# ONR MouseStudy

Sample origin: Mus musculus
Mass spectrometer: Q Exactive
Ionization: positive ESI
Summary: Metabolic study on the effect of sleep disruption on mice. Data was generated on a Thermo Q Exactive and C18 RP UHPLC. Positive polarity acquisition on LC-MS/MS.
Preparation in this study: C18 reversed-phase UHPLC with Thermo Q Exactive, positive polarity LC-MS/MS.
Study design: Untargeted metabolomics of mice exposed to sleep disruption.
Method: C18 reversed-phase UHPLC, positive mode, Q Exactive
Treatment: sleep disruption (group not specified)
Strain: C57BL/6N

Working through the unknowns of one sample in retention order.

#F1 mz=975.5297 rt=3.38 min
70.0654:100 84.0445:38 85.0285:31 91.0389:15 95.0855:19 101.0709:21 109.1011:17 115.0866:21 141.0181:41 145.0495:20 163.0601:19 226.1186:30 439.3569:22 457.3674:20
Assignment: Low-mass fragments fit 115.0866 C5H11N2O+, 109.1011 C8H13+, 101.0709 C4H9N2O+, 95.0855 C7H11+, 91.0389 C3H7O3+, 85.0285 C4H5O2+, 84.0445 C4H6NO+, 70.0654 C4H8N+. No confident formula. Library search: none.

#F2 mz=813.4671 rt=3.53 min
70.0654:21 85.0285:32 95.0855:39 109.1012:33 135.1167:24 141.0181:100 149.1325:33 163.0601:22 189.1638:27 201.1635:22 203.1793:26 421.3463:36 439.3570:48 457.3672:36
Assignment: Low-mass fragments fit 149.1325 C11H17+, 135.1167 C10H15+, 109.1012 C8H13+, 95.0855 C7H11+, 85.0285 C4H5O2+, 70.0654 C4H8N+. No confident formula. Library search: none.

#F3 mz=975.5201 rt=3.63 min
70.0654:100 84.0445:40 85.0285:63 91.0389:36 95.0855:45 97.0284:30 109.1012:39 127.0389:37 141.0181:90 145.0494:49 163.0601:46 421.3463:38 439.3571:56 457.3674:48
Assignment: Low-mass fragments fit 109.1012 C8H13+, 95.0855 C7H11+, 91.0389 C3H7O3+, 85.0285 C4H5O2+, 84.0445 C4H6NO+, 70.0654 C4H8N+. No confident formula. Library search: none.

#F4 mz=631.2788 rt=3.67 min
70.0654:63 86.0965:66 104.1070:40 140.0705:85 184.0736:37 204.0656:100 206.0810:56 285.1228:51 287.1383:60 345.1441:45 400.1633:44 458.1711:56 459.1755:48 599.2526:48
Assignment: Losses from the precursor: CH4O to 599.2526. Low-mass fragments fit 104.1070 C5H14NO+, 86.0965 C5H12N+, 70.0654 C4H8N+. No confident formula. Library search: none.

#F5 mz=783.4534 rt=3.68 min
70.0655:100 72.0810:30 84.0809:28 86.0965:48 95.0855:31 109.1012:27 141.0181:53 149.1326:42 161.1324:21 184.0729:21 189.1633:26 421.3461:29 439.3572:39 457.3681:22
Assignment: Low-mass fragments fit 161.1324 C12H17+, 149.1326 C11H17+, 109.1012 C8H13+, 95.0855 C7H11+, 86.0965 C5H12N+, 84.0809 C5H10N+, 72.0810 C4H10N+, 70.0655 C4H8N+. No confident formula. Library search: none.

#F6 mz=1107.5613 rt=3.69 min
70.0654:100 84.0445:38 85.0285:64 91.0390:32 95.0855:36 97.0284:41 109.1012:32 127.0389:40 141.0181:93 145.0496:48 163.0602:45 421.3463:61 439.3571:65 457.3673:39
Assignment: Low-mass fragments fit 109.1012 C8H13+, 95.0855 C7H11+, 91.0390 C3H7O3+, 85.0285 C4H5O2+, 84.0445 C4H6NO+, 70.0654 C4H8N+. No confident formula. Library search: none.

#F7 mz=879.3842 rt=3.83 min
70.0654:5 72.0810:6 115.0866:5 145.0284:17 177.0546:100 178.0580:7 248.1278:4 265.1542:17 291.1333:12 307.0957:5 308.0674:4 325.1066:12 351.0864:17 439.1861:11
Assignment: Ion C48H55N4O12+, likely [M+H]+ of C48H54N4O12; structure open.
Peaks: m/z 439.1861 C24H27N2O6+; m/z 307.0957 C19H15O4+; m/z 291.1333 C15H19N2O4+; m/z 265.1542 C14H21N2O3+; m/z 177.0546 C10H9O3+; m/z 145.0284 C9H5O2+; m/z 115.0866 C5H11N2O+; m/z 72.0810 C4H10N+; m/z 70.0654 C4H8N+

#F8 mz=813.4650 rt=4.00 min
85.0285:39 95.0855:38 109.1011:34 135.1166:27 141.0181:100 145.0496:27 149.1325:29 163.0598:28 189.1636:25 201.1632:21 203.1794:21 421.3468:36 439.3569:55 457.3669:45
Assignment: Low-mass fragments fit 149.1325 C11H17+, 135.1166 C10H15+, 109.1011 C8H13+, 95.0855 C7H11+, 85.0285 C4H5O2+. No confident formula. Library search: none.

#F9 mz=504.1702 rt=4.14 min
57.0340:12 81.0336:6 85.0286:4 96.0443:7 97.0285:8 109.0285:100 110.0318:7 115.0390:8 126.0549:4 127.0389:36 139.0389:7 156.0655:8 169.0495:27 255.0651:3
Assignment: Ion formula probably C21H30NO13+. Likely class: Carboxylic acids and derivatives.
Peaks: m/z 169.0495 C8H9O4+; m/z 156.0655 C7H10NO3+; m/z 139.0389 C7H7O3+; m/z 127.0389 C6H7O3+; m/z 126.0549 C6H8NO2+; m/z 115.0390 C5H7O3+; m/z 109.0285 C6H5O2+; m/z 97.0285 C5H5O2+; m/z 96.0443 C5H6NO+; m/z 85.0286 C4H5O2+; m/z 81.0336 C5H5O+; m/z 57.0340 C3H5O+

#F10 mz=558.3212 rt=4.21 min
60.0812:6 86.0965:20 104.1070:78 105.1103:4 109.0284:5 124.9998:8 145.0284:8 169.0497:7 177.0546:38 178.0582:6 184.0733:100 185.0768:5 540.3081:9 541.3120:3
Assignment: A weak lead: LPC 20:5;O, C28H48NO8P, [M+H]+.
Peaks: m/z 540.3081 C28H47NO7P+; m/z 184.0733 C5H15NO4P+; m/z 177.0546 C10H9O3+; m/z 169.0497 C8H9O4+; m/z 145.0284 C9H5O2+; m/z 124.9998 C2H6O4P+; m/z 109.0284 C6H5O2+; m/z 104.1070 C5H14NO+; m/z 86.0965 C5H12N+; m/z 60.0812 C3H10N+

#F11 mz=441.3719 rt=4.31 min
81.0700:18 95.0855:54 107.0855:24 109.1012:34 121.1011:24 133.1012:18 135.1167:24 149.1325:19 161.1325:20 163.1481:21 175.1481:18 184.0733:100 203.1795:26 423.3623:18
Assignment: Losses from the precursor: H2O to 423.3623. Low-mass fragments fit 163.1481 C12H19+, 161.1325 C12H17+, 149.1325 C11H17+, 135.1167 C10H15+, 133.1012 C10H13+, 121.1011 C9H13+, 109.1012 C8H13+, 107.0855 C8H11+, 95.0855 C7H11+, 81.0700 C6H9+. No confident formula. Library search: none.

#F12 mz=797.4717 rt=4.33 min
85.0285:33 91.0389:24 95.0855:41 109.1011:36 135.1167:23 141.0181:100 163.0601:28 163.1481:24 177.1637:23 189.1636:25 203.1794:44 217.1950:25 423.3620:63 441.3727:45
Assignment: Tentatively Soyasaponin III, CC1(C)CC(O)C2(C)CCC3(C)C(=CCC4C5(C)CCC(OC6OC(C(=O)O)C(O)C(O)C6OC6OC(CO)C(O)C(O)C6O)C(C)(CO)C5CCC43C)C2C1 or a related isomer (C42H68O14, [M+H]+).
Peaks: m/z 441.3727 C30H49O2+; m/z 423.3620 C30H47O+; m/z 217.1950 C16H25+; m/z 203.1794 C15H23+; m/z 189.1636 C14H21+; m/z 177.1637 C13H21+; m/z 163.1481 C12H19+; m/z 163.0601 C6H11O5+; m/z 141.0181 C6H5O4+; m/z 135.1167 C10H15+; m/z 109.1011 C8H13+; m/z 95.0855 C7H11+; m/z 91.0389 C3H7O3+; m/z 85.0285 C4H5O2+
Ranked candidates for C42H68O14 [M+H]+: 0.29 Soyasaponin III, CC1(C)CC(O)C2(C)CCC3(C)C(=CCC4C5(C)CCC(OC6OC(C(=O)O)C(O)C(O)C6OC6OC(CO)C(O)C(O)C6O)C(C)(CO)C5CCC43C)C2C1; 0.71 something else

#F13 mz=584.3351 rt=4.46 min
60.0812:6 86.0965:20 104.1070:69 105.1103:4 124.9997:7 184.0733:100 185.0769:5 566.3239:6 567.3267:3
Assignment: A weak lead: LPC 22:6;O, C30H50NO8P, [M+H]+.
Peaks: m/z 566.3239 C30H49NO7P+; m/z 184.0733 C5H15NO4P+; m/z 124.9997 C2H6O4P+; m/z 104.1070 C5H14NO+; m/z 86.0965 C5H12N+; m/z 60.0812 C3H10N+

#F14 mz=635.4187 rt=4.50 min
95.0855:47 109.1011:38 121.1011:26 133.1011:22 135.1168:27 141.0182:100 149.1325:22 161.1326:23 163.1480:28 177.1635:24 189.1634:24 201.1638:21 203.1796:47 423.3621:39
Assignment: Ion C36H59O9+, likely [M+H]+ of C36H58O9; structure open.
Peaks: m/z 423.3621 C30H47O+; m/z 203.1796 C15H23+; m/z 201.1638 C15H21+; m/z 189.1634 C14H21+; m/z 177.1635 C13H21+; m/z 163.1480 C12H19+; m/z 161.1326 C12H17+; m/z 149.1325 C11H17+; m/z 141.0182 C6H5O4+; m/z 135.1168 C10H15+; m/z 133.1011 C10H13+; m/z 121.1011 C9H13+; m/z 109.1011 C8H13+; m/z 95.0855 C7H11+
Ranked candidates for C36H58O9 [M+H]+: 0.17 soyasapogenol B 3-O-beta-glucuronide, CC1(C)CC(O)C2(C)CCC3(C)C(=CCC4C5(C)CCC(OC6OC(C(=O)O)C(O)C(O)C6O)C(C)(CO)C5CCC43C)C2C1; 0.83 something else

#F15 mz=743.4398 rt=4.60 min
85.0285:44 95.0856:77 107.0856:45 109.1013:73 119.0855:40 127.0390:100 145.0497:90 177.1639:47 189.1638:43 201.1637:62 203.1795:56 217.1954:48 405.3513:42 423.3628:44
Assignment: Low-mass fragments fit 127.0390 C6H7O3+, 119.0855 C9H11+, 109.1013 C8H13+, 107.0856 C8H11+, 95.0856 C7H11+, 85.0285 C4H5O2+. Candidate ion formulas, none certain: C42H63O11+, score 0.09. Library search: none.

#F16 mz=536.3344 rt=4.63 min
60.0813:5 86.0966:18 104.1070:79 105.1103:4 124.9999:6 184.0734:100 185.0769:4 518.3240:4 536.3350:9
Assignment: A weak lead: LPC 18:2;O, C26H50NO8P, [M+H]+.
Peaks: m/z 536.3350 precursor; m/z 518.3240 C26H49NO7P+; m/z 184.0734 C5H15NO4P+; m/z 124.9999 C2H6O4P+; m/z 104.1070 C5H14NO+; m/z 86.0966 C5H12N+; m/z 60.0813 C3H10N+

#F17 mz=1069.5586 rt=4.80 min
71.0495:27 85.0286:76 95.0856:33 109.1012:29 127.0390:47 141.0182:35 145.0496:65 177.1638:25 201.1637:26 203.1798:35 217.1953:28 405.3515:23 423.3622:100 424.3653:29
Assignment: Likely Soyasaponin bg, CC1=C(O)C(=O)CC(OC2CC(C)(C)CC3C4=CCC5C6(C)CCC(OC7OC(C(=O)O)C(O)C(O)C7OC7OC(CO)C(O)C(O)C7OC7OC(C)C(O)C(O)C7O)C(C)(CO)C6CCC5(C)C4(C)CCC23C)O1 or a close isomer (C54H84O21, [M+H]+).
Peaks: m/z 423.3622 C30H47O+; m/z 405.3515 C30H45+; m/z 217.1953 C16H25+; m/z 203.1798 C15H23+; m/z 201.1637 C15H21+; m/z 177.1638 C13H21+; m/z 145.0496 C6H9O4+; m/z 141.0182 C6H5O4+; m/z 127.0390 C6H7O3+; m/z 109.1012 C8H13+; m/z 95.0856 C7H11+; m/z 85.0286 C4H5O2+; m/z 71.0495 C4H7O+
Ranked candidates: 0.21 Soyasaponin bg, CC1=C(O)C(=O)CC(OC2CC(C)(C)CC3C4=CCC5C6(C)CCC(OC7OC(C(=O)O)C(O)C(O)C7OC7OC(CO)C(O)C(O)C7OC7OC(C)C(O)C(O)C7O)C(C)(CO)C6CCC5(C)C4(C)CCC23C)O1 as [M+H]+; 0.03 Primulic acid, CC1OC(OC2C(OC3CCC4(C)C(CCC5(C)C4CC=C4C6CC(C)(C)CCC6(CO)C(O)CC45C)C3(C)C)OC(C(=O)O)C(OC3OC(COC4OC(CO)C(O)C(O)C4O)C(O)C(O)C3O)C2O)C(O)C(O)C1O as [M+H-2H2O]+; 0.76 something else

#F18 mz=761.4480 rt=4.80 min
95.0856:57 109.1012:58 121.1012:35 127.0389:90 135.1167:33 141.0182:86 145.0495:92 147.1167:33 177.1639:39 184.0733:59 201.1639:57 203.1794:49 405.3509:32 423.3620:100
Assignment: Low-mass fragments fit 147.1167 C11H15+, 135.1167 C10H15+, 121.1012 C9H13+, 109.1012 C8H13+, 95.0856 C7H11+. No confident formula. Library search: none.

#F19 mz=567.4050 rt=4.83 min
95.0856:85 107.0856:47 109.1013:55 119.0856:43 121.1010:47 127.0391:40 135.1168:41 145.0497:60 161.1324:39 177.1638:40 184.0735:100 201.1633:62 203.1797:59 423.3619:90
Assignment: Low-mass fragments fit 161.1324 C12H17+, 135.1168 C10H15+, 127.0391 C6H7O3+, 121.1010 C9H13+, 119.0856 C9H11+, 109.1013 C8H13+, 107.0856 C8H11+, 95.0856 C7H11+. No confident formula. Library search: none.

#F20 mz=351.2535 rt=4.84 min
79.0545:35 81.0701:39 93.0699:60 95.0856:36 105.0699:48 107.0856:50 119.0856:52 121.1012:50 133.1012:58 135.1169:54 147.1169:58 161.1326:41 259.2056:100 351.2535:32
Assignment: Ion C21H35O4+, likely [M+H]+ of C21H34O4; structure open.
Peaks: m/z 351.2535 precursor; m/z 259.2056 C18H27O+; m/z 161.1326 C12H17+; m/z 147.1169 C11H15+; m/z 135.1169 C10H15+; m/z 133.1012 C10H13+; m/z 121.1012 C9H13+; m/z 119.0856 C9H11+; m/z 107.0856 C8H11+; m/z 105.0699 C8H9+; m/z 95.0856 C7H11+; m/z 93.0699 C7H9+; m/z 81.0701 C6H9+; m/z 79.0545 C6H7+

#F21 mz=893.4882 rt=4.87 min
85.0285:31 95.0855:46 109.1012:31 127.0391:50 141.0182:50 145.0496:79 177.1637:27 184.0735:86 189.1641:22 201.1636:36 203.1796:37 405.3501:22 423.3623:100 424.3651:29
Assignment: Low-mass fragments fit 127.0391 C6H7O3+, 109.1012 C8H13+, 95.0855 C7H11+, 85.0285 C4H5O2+. No confident formula. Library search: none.

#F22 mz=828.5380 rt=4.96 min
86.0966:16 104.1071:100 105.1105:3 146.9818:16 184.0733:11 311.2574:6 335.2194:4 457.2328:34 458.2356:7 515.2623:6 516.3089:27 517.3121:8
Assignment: Low-mass fragments fit 104.1071 C5H14NO+, 86.0966 C5H12N+. No confident formula. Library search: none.

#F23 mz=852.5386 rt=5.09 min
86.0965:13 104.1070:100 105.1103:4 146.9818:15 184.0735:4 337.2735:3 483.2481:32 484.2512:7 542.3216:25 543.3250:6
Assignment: Low-mass fragments fit 104.1070 C5H14NO+, 86.0965 C5H12N+. No confident formula. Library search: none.
